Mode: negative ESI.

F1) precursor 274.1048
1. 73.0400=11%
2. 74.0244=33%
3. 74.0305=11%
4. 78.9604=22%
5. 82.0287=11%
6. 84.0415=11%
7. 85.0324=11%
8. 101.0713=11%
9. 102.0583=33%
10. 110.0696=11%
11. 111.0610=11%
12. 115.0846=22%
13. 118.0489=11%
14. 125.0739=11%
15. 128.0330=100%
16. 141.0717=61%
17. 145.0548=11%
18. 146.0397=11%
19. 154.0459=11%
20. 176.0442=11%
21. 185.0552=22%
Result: C10H16N3O6-; most likely C10H17N3O6 as [M-H]-. No structure assigned. The spectrum may be mixed. Elutes at 7.0 min.

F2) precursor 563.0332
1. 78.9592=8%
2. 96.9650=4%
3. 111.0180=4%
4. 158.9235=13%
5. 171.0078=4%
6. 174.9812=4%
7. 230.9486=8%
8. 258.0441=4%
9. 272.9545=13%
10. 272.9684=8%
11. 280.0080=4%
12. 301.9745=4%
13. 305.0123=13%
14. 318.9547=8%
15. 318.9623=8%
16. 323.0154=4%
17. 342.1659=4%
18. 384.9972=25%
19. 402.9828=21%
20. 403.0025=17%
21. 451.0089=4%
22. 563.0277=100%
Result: C15H21N2O17P2-; most likely C15H22N2O17P2 as [M-H]-. No structure assigned. Likely class: Pyrimidine nucleotides. Elutes at 7.0 min.
Structure candidates for C15H22N2O17P2 [M-H]-, most likely first: O=CC1OC(OP(=O)(O)OP(=O)(O)OCC2OC(n3ccc(=O)[nH]c3=O)C(O)C2O)C(O)C(O)C1O: 24%; O=C1C(O)C(CO)OC(OP(=O)(O)OP(=O)(O)OCC2OC(n3ccc(=O)[nH]c3=O)C(O)C2O)C1O: 22%; O=C(O)C1OC(OP(=O)(O)OP(=O)(O)OCC2OC(n3ccc(=O)[nH]c3=O)C(O)C2O)C(O)CC1O (in silico): 3%; something else: 51%
Peaks: 78.9592: O3P-; 174.9812: C5H4O5P-; 258.0441: C10H14NO3P2-; 563.0277: C15H21N2O17P2- precursor

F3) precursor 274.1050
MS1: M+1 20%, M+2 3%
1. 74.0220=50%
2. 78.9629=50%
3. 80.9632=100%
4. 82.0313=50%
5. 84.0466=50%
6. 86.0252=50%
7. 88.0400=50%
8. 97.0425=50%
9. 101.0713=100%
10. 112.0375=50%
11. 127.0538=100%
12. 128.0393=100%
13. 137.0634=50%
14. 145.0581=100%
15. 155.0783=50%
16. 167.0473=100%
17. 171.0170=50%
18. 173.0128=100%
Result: Ion formula probably C10H16N3O6-. A better scan would help confirm this. Elutes at 7.0 min.

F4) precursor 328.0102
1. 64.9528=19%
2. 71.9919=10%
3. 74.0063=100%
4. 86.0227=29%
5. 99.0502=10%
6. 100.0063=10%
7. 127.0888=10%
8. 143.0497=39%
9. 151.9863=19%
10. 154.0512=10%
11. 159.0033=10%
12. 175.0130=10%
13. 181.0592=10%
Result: By mass alone: 127.0888 C6H11N2O-. Candidate ion formulas, none certain: C11H11ClN5OS2- (81% of fragment height). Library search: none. Elutes at 7.0 min.

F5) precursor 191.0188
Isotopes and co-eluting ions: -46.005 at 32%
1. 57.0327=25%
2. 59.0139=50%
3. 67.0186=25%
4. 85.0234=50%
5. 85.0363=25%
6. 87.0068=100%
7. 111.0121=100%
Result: The ion is C6H7O7-. A better scan would help confirm this. Some main peaks are unassigned, so the spectrum may be mixed. Elutes at 7.1 min.

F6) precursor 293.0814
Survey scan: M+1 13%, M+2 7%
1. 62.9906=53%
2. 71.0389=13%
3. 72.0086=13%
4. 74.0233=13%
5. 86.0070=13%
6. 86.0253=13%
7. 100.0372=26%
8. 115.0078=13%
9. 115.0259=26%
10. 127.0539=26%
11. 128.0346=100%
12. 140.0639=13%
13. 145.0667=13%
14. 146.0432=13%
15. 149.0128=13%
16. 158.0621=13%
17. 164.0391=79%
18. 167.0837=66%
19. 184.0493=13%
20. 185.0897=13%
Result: Ion formula probably C10H17N2O6S-. A better scan would help confirm this. Elutes at 7.1 min.
Peaks: 62.9906: CH3OS-; 72.0086: C2H2NO2-; 86.0070: C3H4NS-; 86.0253: C3H4NO2-; 128.0346: C5H6NO3-; 145.0667: C10H9O-; 158.0621: C10H8NO-; 164.0391: C5H10NO3S-; 167.0837: C8H11N2O2-

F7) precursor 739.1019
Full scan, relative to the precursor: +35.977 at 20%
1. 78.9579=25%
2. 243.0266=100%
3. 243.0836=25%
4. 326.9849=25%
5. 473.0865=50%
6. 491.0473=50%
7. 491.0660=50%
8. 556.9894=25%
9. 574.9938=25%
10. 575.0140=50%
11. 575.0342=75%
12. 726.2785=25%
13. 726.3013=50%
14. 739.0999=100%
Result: Candidate ion formulas, none certain: C23H32O25P- (86% of fragment height). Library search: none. Elutes at 7.1 min.

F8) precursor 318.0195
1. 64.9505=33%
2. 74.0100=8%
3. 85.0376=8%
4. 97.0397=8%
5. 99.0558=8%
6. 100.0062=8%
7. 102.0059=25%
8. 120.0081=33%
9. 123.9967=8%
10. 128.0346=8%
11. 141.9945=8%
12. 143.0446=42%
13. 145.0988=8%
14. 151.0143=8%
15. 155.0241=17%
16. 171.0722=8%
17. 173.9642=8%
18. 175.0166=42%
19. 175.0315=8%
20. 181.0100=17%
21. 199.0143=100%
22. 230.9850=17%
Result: Likely Cystinylglycine, NC(CSSCC(N)C(=O)NCC(=O)O)C(=O)O or a close isomer (C8H15N3O5S2, [M+Na-2H]-). Likely class: Carboxylic acids and derivatives. This ion alone may not settle the call. Elutes at 7.1 min.
Peaks: 97.0397: C4H5N2O-; 99.0558: C4H7N2O-; 123.9967: C4H2N3S-; 128.0346: C5H6NO3-; 141.9945: C3H5NNaO2S-; 143.0446: C3H8N2NaO3-; 145.0988: C6H13N2O2-; 175.0166: C3H8N2NaO3S-; 175.0315: C7H8N2NaS-; 181.0100: C4H9N2O2S2-; 199.0143: C5H8N2NaO3S-

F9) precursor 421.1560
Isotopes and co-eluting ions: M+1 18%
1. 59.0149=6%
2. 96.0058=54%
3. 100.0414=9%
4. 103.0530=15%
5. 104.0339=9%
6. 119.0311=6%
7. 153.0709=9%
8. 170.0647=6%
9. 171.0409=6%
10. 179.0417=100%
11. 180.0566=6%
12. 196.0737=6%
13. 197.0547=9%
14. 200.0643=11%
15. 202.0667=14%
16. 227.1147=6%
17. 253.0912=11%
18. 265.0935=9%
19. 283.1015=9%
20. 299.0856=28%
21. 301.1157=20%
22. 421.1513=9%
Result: C15H25N4O10-; most likely C15H26N4O10 as [M-H]-. No structure assigned. A better scan would help confirm this. Elutes at 7.1 min.
Peaks: 59.0149: C2H3O2-; 100.0414: C4H6NO2-; 153.0709: C12H9-; 171.0409: C6H7N2O4-; 180.0566: C11H6N3-; 196.0737: C8H10N3O3-; 265.0935: C10H17O8-; 299.0856: C7H15N4O9-

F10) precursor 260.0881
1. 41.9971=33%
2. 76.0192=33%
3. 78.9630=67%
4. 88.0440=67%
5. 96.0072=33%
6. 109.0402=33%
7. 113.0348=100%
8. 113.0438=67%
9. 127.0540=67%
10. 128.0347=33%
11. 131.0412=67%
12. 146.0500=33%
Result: C9H14N3O6-; most likely C9H15N3O6 as [M-H]-. No structure assigned. Some main peaks are unassigned, so the spectrum may be mixed. Elutes at 7.1 min.

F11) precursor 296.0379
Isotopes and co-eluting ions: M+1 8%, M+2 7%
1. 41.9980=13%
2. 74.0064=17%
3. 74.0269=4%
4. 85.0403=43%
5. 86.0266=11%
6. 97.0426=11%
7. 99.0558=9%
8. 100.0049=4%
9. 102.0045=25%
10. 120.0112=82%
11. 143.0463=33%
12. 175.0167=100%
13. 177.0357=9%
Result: The ion is C8H14N3O5S2-. Elutes at 7.1 min.
Peaks: 41.9980: CNO-; 74.0064: C2H4NS-; 85.0403: C3H5N2O-; 99.0558: C4H7N2O-; 120.0112: C3H6NO2S-; 143.0463: C5H7N2O3-

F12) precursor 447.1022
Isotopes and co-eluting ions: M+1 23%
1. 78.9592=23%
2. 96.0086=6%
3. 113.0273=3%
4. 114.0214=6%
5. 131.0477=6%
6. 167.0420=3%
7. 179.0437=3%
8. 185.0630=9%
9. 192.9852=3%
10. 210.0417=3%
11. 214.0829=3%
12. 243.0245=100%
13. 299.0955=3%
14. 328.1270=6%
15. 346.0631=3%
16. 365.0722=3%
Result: No confident formula. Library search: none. Elutes at 7.1 min.

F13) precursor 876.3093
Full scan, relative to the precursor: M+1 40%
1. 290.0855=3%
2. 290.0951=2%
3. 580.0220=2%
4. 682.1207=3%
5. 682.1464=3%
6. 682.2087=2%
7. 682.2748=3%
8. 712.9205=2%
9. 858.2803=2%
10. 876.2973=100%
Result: Ion formula probably C33H54N3O24-. Elutes at 7.2 min.
Structure candidates for C33H55N3O24 [M-H]-, most likely first: CC(=O)NC1C(OC2C(CO)OC(OC3C(O)C(CO)OC(O)C3NC(C)=O)C(O)C2OC2(C(=O)O)CC(O)C(NC(C)=O)C(C(O)C(O)CO)O2)OC(CO)C(O)C1O: 20%; alpha-Neu5Ac-(2->3)-Gal-(1->3)-[beta-GlcNAc-(1->6)]-GalNAc, CC(=O)NC1C(OCC2OC(O)C(NC(C)=O)C(OC3OC(CO)C(O)C(OC4(C(=O)O)CC(O)C(NC(C)=O)C(C(O)C(O)CO)O4)C3O)C2O)OC(CO)C(O)C1O: 6%; something else: 74%
Peaks: 682.1464: C20H32N3O23-; 682.2087: C23H40NO22-

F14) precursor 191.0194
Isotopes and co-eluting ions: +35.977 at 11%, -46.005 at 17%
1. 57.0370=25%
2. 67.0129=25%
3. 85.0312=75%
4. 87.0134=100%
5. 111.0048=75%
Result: The ion is C6H7O7-. Some main peaks are unassigned, so the spectrum may be mixed. Elutes at 7.2 min.

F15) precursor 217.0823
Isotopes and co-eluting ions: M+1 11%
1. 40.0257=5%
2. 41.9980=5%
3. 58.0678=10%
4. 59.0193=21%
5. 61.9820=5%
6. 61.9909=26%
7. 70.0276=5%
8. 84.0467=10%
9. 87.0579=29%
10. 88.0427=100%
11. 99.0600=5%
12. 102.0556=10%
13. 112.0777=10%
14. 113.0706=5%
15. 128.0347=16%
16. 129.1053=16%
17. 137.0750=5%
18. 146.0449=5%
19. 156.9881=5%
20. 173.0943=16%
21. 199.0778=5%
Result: Ion formula probably C8H13N2O5-. A better scan would help confirm this. Some main peaks are unassigned, so the spectrum may be mixed. Elutes at 7.2 min.

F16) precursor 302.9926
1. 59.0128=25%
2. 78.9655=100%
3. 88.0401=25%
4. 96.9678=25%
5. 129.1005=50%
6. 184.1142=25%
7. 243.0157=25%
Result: By mass alone: 88.0401 C3H6NO2-, 59.0128 C2H3O2-. No confident formula. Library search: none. Elutes at 7.2 min.

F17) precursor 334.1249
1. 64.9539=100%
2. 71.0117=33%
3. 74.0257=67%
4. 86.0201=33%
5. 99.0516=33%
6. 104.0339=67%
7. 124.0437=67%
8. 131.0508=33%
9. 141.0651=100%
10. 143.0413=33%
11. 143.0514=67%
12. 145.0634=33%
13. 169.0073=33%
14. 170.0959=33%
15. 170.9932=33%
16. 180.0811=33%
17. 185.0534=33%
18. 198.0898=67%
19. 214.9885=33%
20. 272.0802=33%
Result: Ion formula probably C12H20N3O8-. Elutes at 7.2 min.

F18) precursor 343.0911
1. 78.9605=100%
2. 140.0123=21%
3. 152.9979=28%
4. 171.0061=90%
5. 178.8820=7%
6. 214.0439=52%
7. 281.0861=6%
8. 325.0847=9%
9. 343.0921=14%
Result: C10H20N2O9P-; most likely C10H21N2O9P as [M-H]-. No structure assigned. Elutes at 7.2 min.

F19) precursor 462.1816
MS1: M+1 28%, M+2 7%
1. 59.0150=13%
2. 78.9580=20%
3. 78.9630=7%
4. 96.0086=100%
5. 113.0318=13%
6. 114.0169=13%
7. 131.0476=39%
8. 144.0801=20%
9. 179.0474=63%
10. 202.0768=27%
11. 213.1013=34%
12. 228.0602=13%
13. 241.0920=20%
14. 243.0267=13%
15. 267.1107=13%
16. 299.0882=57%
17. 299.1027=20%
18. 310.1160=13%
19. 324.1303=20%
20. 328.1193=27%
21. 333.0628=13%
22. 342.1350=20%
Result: By mass alone: 59.0150 C2H3O2-. No confident formula. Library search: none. Elutes at 7.2 min.

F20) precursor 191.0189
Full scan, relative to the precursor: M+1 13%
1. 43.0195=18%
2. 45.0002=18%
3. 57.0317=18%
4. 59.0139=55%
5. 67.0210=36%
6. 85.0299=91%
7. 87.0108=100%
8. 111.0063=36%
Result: The ion is C6H7O7-. A better scan would help confirm this. Some main peaks are unassigned, so the spectrum may be mixed. Elutes at 7.2 min.

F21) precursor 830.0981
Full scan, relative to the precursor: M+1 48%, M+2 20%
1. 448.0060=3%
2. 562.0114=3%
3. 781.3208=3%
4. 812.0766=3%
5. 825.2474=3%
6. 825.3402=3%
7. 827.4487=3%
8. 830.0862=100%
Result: Ion formula probably C23H36N7NaO17P3S-. This ion alone may not settle the call. Elutes at 7.2 min.

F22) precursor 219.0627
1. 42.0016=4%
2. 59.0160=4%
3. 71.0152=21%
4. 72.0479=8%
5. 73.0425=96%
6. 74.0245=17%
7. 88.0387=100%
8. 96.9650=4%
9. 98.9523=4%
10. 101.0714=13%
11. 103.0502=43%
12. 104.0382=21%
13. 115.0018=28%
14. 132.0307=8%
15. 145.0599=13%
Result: By mass alone: 103.0502 C3H7N2O2-, 101.0714 C4H9N2O-, 74.0245 C2H4NO2-, 71.0152 C3H3O2-. Often a marker: 74.0245 (glycinate); isomers are possible. No confident formula. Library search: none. Elutes at 7.2 min.

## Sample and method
Organism: Homo sapiens
Acquired on: ABI Sciex 6600 TripleTOF
Material: Cultured cells
Strain: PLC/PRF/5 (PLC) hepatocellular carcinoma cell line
Genotype: wild type
Sample: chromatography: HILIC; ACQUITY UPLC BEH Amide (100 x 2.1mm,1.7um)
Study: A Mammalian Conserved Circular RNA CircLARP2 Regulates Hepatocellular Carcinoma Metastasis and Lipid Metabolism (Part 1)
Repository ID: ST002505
